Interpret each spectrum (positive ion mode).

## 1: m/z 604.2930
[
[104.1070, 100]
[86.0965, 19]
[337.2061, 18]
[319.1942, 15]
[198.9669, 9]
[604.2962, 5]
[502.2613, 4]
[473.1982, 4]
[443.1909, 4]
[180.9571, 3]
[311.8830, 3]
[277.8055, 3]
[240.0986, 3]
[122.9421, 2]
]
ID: Fragments with one fitting formula: 104.1070 C5H14NO+, 86.0965 C5H12N+. Possible markers: 104.1070 (choline), 86.0965 (leucine or isoleucine immonium). Observed at 357 s.

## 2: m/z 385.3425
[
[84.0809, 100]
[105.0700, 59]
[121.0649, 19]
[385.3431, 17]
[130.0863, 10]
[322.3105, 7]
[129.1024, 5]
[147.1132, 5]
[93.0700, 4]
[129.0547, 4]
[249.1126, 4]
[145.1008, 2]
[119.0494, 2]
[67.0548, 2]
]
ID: Tentatively Lys-C16:0, CCCCCCCCCCCCCCCC(=O)NC(CCCCN)C(=O)O or a related isomer (C22H44N2O3, [M+H]+). Class: Carboxylic acids and derivatives. A better scan would help confirm this. Confidence 0.64. Observed at 365 s.
Fragment ions: 385.3431 C22H45N2O3+ precursor; 322.3105 C21H40NO+ (CH5NO2 lost); 147.1132 C6H15N2O2+; 130.0863 C6H12NO2+; 129.1024 C6H13N2O+; 129.0547 C6H9O3+; 121.0649 C8H9O+; 105.0700 C8H9+; 93.0700 C7H9+; 84.0809 C5H10N+
Ranked candidates for C22H44N2O3 [M+H]+: Lys-C16:0, CCCCCCCCCCCCCCCC(=O)NC(CCCCN)C(=O)O: 0.64; 2-amino-6-(hexadecanoylamino)hexanoic acid, CCCCCCCCCCCCCCCC(=O)NCCCCC(N)C(=O)O: 0.03; something else: 0.33

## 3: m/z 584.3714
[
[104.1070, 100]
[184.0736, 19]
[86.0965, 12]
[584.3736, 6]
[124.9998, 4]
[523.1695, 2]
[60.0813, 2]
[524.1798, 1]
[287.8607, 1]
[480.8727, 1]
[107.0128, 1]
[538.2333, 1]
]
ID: Ion formula probably C31H55NO7P+. Class: Glycerophospholipids. Confidence 0.78. Observed at 359 s.
Fragment ions: 584.3736 C31H55NO7P+ precursor; 184.0736 C5H15NO4P+; 124.9998 C2H6O4P+; 104.1070 C5H14NO+; 86.0965 C5H12N+

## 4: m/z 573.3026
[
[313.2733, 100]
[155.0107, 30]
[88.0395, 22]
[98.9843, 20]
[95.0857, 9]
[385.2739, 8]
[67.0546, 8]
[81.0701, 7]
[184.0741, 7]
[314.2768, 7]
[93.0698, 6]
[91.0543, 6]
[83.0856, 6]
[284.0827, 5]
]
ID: Likely the lipid LPI 16:0 (C25H49O12P, [M+H]+). A better scan would help confirm this. Confidence 0.71. Observed at 365 s.
Fragment ions: 313.2733 C19H37O3+; 155.0107 C3H8O5P+; 98.9843 H4O4P+; 95.0857 C7H11+; 93.0698 C7H9+; 91.0543 C7H7+; 83.0856 C6H11+; 81.0701 C6H9+; 67.0546 C5H7+

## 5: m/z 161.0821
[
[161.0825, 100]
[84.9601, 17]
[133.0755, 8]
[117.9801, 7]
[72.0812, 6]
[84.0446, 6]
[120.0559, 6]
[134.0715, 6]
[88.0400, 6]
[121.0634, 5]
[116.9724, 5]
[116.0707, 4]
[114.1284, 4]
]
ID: Ion formula probably C8H9N4+. A better scan would help confirm this. Observed at 360 s.

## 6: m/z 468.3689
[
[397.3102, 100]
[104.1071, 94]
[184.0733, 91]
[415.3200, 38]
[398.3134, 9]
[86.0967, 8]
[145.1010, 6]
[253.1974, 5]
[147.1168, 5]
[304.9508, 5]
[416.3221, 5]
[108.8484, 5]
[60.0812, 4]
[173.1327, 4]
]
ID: Fragments with one fitting formula: 145.1010 C11H13+, 104.1071 C5H14NO+, 86.0967 C5H12N+. Possible markers: 104.1071 (choline). Observed at 350 s.

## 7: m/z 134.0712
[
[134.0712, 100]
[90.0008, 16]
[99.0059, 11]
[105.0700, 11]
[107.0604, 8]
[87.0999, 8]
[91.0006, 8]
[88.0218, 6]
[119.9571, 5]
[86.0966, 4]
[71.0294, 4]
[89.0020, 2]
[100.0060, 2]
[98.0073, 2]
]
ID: Likely formula C7H7N3 ([M+H]+, ion C7H8N3+). Observed at 355 s.

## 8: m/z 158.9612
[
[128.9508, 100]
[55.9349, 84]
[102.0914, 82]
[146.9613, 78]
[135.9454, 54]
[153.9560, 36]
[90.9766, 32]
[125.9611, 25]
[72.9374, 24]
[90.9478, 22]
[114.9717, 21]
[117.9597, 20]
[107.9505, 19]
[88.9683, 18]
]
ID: Reads as inorganic or metal-containing ion. Confidence 0.80. Observed at 362 s.

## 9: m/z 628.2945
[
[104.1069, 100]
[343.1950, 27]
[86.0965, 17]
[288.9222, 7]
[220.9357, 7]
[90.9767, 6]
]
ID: Fragments with one fitting formula: 104.1069 C5H14NO+, 86.0965 C5H12N+. Possible markers: 104.1069 (choline), 86.0965 (leucine or isoleucine immonium). Observed at 364 s.

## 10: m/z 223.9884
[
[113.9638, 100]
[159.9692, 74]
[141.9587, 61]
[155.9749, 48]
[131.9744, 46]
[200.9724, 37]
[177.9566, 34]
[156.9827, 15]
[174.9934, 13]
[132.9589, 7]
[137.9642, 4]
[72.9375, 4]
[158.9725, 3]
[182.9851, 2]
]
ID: Reads as inorganic or metal-containing ion. Confidence 0.80. Observed at 351 s.

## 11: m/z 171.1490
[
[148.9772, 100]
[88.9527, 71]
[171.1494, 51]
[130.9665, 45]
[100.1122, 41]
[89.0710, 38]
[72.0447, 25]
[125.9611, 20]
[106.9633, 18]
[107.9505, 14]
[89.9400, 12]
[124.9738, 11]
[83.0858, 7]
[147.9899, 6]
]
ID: Likely formula C9H18N2O ([M+H]+, ion C9H19N2O+). Much of the strong signal is not assigned to this ion. Observed at 348 s.

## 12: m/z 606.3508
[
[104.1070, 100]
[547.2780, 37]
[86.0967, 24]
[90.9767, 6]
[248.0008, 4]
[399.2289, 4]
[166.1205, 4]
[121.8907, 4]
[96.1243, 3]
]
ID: A weak lead: LPC 23:5, C31H54NO7P, [M+Na]+. Confidence 0.52. Observed at 359 s.
Fragment ions: 547.2780 C28H45NaO7P+ (C3H9N lost); 104.1070 C5H14NO+; 86.0967 C5H12N+

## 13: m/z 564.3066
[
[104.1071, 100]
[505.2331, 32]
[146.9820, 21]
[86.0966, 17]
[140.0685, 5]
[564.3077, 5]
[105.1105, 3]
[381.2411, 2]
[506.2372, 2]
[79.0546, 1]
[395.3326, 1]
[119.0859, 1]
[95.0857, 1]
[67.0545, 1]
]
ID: A weak lead: LPC 20:5, C28H48NO7P, [M+Na]+. Confidence 0.51. Observed at 345 s.
Fragment ions: 564.3077 C28H48NNaO7P+ precursor; 505.2331 C25H39NaO7P+ (C3H9N lost); 146.9820 C2H5NaO4P+; 140.0685 C5H11NNaO2+; 104.1071 C5H14NO+; 86.0966 C5H12N+

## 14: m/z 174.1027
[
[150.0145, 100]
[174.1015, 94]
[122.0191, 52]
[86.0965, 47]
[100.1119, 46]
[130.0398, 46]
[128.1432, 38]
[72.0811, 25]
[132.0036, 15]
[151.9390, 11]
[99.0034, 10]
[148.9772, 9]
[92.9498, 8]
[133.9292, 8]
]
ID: Ion formula probably C10H12N3+. The call may need more than this one scan. Observed at 357 s.

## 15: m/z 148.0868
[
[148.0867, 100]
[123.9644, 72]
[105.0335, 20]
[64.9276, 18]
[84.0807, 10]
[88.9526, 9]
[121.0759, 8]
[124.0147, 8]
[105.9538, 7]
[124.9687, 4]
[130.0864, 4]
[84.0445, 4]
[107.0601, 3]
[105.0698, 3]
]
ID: Ion formula probably C8H10N3+. A better scan would help confirm this. Observed at 348 s.

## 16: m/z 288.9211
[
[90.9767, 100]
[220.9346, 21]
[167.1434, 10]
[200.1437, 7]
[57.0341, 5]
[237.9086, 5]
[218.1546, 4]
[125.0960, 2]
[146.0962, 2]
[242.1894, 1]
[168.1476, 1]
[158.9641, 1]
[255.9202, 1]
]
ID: Reads as inorganic or metal-containing ion. Confidence 0.80. Observed at 352 s.

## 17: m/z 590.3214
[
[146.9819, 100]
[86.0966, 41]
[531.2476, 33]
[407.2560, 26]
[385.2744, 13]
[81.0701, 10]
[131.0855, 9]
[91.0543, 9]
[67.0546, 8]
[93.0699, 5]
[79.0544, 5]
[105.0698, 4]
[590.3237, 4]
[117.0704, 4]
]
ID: A weak lead: LPC 22:6, C30H50NO7P, [M+Na]+. Confidence 0.60. Observed at 358 s.
Fragment ions: 590.3237 C30H50NNaO7P+ precursor; 531.2476 C27H41NaO7P+ (C3H9N lost); 385.2744 C25H37O3+; 146.9819 C2H5NaO4P+; 131.0855 C10H11+; 105.0698 C8H9+; 93.0699 C7H9+; 91.0543 C7H7+; 86.0966 C5H12N+; 81.0701 C6H9+; 79.0544 C6H7+; 67.0546 C5H7+

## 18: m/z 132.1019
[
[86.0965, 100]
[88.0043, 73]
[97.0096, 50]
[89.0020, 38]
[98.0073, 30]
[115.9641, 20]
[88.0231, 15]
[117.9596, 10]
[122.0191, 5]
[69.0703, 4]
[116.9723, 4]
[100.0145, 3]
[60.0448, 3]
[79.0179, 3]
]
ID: Tentatively Leucine, CC(C)CC(N)C(=O)O or a related isomer (C6H13NO2, [M+H]+). Much of the strong signal is not assigned to this ion. Observed at 349 s.

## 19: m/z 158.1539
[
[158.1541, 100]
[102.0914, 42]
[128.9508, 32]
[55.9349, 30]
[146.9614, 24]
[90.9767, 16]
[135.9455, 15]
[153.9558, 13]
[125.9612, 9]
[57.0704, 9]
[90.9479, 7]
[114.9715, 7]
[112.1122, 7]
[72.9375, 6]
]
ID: Likely formula C9H19NO ([M+H]+, ion C9H20NO+). Observed at 366 s.

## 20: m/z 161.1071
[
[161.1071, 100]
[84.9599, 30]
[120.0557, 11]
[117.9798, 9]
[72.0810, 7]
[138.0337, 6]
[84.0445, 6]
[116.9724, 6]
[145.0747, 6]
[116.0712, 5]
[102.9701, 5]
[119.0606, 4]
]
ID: Ion formula probably C10H13N2+. A better scan would help confirm this. Observed at 349 s.

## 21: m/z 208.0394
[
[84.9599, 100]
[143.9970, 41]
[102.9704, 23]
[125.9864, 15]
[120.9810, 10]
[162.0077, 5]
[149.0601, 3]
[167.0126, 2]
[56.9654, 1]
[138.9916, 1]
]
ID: Probably not a sample metabolite as such: calcium adduct ion, CaC7H10N3O2+. Confidence 0.80. Observed at 344 s.

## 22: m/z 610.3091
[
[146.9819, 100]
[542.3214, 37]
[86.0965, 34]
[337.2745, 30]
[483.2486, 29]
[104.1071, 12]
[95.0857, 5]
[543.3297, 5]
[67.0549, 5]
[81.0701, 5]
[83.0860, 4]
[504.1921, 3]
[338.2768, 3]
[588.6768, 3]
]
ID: Fragments with one fitting formula: 104.1071 C5H14NO+, 95.0857 C7H11+, 86.0965 C5H12N+. Possible markers: 86.0965 (leucine or isoleucine immonium). Observed at 356 s.

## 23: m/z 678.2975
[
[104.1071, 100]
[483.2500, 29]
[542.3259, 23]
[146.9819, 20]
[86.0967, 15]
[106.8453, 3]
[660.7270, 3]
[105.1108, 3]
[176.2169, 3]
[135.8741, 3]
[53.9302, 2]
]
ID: Fragments with one fitting formula: 104.1071 C5H14NO+, 86.0967 C5H12N+. Possible markers: 104.1071 (choline), 86.0967 (leucine or isoleucine immonium). Observed at 361 s.

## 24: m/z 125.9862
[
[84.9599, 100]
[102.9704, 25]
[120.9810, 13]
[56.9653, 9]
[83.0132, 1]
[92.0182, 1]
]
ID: Probably not a sample metabolite as such: calcium adduct ion, CaC3H4NO2+. Confidence 0.65. Observed at 345 s.

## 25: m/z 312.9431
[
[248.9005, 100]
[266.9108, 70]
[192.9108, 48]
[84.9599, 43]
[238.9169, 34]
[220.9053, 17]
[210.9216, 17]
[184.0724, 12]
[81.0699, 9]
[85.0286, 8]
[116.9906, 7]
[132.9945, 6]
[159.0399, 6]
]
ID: Reads as inorganic or metal-containing ion. Confidence 0.80. Observed at 359 s.

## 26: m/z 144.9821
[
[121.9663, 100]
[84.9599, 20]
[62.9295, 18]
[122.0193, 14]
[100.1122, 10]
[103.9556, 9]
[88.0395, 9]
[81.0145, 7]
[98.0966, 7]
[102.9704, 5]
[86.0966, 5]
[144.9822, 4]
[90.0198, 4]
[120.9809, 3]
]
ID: Reads as inorganic or metal-containing ion. Confidence 0.80. Observed at 347 s.

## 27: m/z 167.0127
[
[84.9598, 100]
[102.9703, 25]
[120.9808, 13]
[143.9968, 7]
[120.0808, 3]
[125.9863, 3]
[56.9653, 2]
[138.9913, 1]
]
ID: Reads as inorganic or metal-containing ion. Confidence 0.80. Observed at 351 s.

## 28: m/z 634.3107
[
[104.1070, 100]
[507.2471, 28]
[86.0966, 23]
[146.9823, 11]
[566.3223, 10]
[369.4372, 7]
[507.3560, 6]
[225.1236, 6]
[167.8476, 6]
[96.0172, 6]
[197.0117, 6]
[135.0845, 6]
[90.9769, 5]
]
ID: Fragments with one fitting formula: 104.1070 C5H14NO+, 86.0966 C5H12N+. Possible markers: 104.1070 (choline), 86.0966 (leucine or isoleucine immonium). Observed at 363 s.

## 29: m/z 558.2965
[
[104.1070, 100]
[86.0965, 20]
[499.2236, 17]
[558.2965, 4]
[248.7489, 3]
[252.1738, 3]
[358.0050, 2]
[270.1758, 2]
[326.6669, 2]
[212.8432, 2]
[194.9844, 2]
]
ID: A weak lead: LPC 18:2, C26H50NO7P, [M+K]+. Confidence 0.58. Observed at 362 s.
Fragment ions: 558.2965 C26H50KNO7P+ precursor; 499.2236 C23H41KO7P+ (C3H9N lost); 104.1070 C5H14NO+; 86.0965 C5H12N+
